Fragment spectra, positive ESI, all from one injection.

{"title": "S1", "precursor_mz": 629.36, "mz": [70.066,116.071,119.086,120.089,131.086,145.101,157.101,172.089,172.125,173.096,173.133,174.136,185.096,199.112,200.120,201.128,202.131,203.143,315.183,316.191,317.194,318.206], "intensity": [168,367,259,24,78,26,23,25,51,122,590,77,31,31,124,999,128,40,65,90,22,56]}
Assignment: Fragments with one fitting formula: 131.086 C10H11+, 119.086 C9H11+, 116.071 C5H10NO2+, 70.066 C4H8N+. Commonly read as 70.066 (proline immonium), though other structures fit. Eluted at 30.4 min.

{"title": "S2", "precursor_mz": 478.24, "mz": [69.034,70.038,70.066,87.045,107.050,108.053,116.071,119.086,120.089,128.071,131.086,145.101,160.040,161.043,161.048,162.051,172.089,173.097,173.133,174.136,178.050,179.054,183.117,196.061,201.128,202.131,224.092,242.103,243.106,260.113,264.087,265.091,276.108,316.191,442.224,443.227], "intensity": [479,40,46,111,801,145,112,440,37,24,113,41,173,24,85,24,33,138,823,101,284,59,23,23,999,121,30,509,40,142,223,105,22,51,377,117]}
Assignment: Fragments with one fitting formula: 131.086 C10H11+, 119.086 C9H11+, 116.071 C5H10NO2+, 107.050 C7H7O+, 87.045 C4H7O2+, 69.034 C4H5O+. Eluted at 30.4 min.

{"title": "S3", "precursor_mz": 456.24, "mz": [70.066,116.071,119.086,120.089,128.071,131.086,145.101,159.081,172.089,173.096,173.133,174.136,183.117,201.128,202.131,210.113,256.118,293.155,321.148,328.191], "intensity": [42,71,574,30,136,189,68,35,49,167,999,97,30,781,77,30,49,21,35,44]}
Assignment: Fragments with one fitting formula: 145.101 C11H13+, 131.086 C10H11+, 119.086 C9H11+, 116.071 C5H10NO2+. Eluted at 30.5 min.

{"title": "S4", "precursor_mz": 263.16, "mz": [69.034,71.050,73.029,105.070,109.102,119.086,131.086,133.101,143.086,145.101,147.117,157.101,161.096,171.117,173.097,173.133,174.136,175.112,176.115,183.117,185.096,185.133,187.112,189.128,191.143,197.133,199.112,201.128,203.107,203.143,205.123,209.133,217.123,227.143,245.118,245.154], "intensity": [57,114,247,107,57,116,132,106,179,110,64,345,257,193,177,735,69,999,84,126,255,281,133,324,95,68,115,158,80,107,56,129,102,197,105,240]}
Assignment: Fragments with one fitting formula: 119.086 C9H11+, 109.102 C8H13+, 105.070 C8H9+, 73.029 C3H5O2+, 71.050 C4H7O+, 69.034 C4H5O+. Eluted at 30.5 min.

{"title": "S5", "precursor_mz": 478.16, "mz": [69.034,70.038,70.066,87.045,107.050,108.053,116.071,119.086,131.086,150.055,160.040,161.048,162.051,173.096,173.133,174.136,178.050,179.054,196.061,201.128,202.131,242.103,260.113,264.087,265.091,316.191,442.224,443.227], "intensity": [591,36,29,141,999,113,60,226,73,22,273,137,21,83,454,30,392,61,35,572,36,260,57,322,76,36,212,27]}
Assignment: Fragments with one fitting formula: 131.086 C10H11+, 119.086 C9H11+, 116.071 C5H10NO2+, 107.050 C7H7O+, 87.045 C4H7O2+, 69.034 C4H5O+. Eluted at 30.5 min.

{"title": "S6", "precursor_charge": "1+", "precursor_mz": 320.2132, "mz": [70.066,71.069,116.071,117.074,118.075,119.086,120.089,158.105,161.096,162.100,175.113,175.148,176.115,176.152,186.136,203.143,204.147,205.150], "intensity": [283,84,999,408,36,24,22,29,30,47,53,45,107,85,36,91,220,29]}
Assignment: Fragments with one fitting formula: 116.071 C5H10NO2+, 70.066 C4H8N+. Commonly read as 70.066 (proline immonium), though other structures fit. Eluted at 30.5 min.

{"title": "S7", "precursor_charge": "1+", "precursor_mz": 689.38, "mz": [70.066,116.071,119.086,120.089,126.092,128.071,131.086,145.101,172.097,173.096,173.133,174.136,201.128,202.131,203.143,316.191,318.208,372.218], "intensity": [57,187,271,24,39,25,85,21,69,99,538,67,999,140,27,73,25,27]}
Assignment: Fragments with one fitting formula: 131.086 C10H11+, 119.086 C9H11+, 116.071 C5H10NO2+, 70.066 C4H8N+. Eluted at 30.5 min.

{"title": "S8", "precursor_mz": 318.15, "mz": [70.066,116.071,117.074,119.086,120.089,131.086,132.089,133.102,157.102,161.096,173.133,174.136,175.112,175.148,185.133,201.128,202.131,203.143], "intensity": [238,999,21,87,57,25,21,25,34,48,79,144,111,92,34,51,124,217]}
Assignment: Fragments with one fitting formula: 119.086 C9H11+, 116.071 C5H10NO2+, 70.066 C4H8N+. Commonly read as 70.066 (proline immonium), though other structures fit. Eluted at 30.5 min.

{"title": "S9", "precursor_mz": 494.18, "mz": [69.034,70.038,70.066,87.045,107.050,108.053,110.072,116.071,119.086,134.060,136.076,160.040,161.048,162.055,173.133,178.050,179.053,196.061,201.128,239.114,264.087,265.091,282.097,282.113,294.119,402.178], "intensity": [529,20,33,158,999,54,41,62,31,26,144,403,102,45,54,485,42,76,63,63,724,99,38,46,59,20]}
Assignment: Fragments with one fitting formula: 116.071 C5H10NO2+, 107.050 C7H7O+, 87.045 C4H7O2+, 69.034 C4H5O+. Eluted at 30.5 min.

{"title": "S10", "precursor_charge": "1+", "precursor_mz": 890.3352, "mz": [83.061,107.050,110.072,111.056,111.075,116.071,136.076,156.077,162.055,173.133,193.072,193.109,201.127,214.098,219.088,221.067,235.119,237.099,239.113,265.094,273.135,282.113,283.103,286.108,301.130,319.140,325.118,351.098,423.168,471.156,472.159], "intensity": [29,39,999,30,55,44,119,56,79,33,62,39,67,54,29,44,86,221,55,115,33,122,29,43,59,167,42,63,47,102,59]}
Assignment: Fragments with one fitting formula: 156.077 C6H10N3O2+, 110.072 C5H8N3+. Commonly read as 110.072 (histidine immonium), though other structures fit. Eluted at 30.6 min.

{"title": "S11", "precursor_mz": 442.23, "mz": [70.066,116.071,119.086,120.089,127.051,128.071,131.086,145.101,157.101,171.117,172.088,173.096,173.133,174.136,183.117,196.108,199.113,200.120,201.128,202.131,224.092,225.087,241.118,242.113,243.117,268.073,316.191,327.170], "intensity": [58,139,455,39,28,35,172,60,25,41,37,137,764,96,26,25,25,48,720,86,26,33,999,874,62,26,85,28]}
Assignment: Fragments with one fitting formula: 145.101 C11H13+, 131.086 C10H11+, 119.086 C9H11+, 116.071 C5H10NO2+, 70.066 C4H8N+. Eluted at 30.6 min.

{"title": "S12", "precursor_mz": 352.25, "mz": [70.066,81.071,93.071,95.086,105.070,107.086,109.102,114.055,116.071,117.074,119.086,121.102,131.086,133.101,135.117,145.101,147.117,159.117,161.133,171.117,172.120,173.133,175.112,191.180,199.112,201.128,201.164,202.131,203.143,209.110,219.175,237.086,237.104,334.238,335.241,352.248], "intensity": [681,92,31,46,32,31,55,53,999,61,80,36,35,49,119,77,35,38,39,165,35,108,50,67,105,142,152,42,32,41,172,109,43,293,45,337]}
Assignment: Fragments with one fitting formula: 145.101 C11H13+, 119.086 C9H11+, 116.071 C5H10NO2+, 114.055 C5H8NO2+, 109.102 C8H13+, 81.071 C6H9+, 70.066 C4H8N+. Commonly read as 70.066 (proline immonium), though other structures fit. Eluted at 30.6 min.

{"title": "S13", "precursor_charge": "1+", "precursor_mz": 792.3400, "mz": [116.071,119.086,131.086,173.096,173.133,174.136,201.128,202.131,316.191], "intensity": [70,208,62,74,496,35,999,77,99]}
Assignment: Fragments with one fitting formula: 131.086 C10H11+, 119.086 C9H11+, 116.071 C5H10NO2+. Eluted at 30.6 min.

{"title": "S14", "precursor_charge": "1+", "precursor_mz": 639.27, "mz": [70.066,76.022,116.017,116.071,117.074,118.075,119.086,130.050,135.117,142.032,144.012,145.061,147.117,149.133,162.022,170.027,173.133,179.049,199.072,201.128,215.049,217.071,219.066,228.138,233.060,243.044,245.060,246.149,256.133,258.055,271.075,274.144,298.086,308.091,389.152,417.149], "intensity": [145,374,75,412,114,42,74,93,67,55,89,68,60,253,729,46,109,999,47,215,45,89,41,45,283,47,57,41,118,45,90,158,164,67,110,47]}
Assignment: Fragments with one fitting formula: 149.133 C11H17+, 147.117 C11H15+, 145.061 C5H9N2O3+, 130.050 C5H8NO3+, 119.086 C9H11+, 116.071 C5H10NO2+, 70.066 C4H8N+. Eluted at 30.7 min.

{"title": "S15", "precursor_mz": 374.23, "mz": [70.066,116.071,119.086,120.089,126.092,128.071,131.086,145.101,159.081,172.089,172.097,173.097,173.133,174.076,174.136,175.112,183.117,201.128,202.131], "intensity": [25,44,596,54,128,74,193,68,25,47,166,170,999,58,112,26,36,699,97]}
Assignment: Fragments with one fitting formula: 145.101 C11H13+, 131.086 C10H11+, 128.071 C6H10NO2+, 126.092 C7H12NO+, 119.086 C9H11+. Eluted at 30.7 min.

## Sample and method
Organism or sample type: Aspergillus aculeatus
Mass spectrometer: Q Exactive
Title: FAC-MS A terreus
